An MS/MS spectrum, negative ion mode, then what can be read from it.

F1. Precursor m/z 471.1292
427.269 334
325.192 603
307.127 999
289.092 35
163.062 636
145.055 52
Ion formula C24H23O10-; adduct and structure open. This scan alone may not settle the call. Much of the strong signal is not assigned to this ion. RT 3432 s. Collision energy 35.

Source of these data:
Listed for the study as a whole: Petroselinum crispum, blank sample
Mass spectrometer: LTQ-FT (Thermo Fisher Scientific)
Sample: organism: Petroselinum crispum; tissue: shoot; cultivar: Paramount; treatment: cultivation shelf grown, 34S labeled
Title: LC-MS analysis of parsley
Accession: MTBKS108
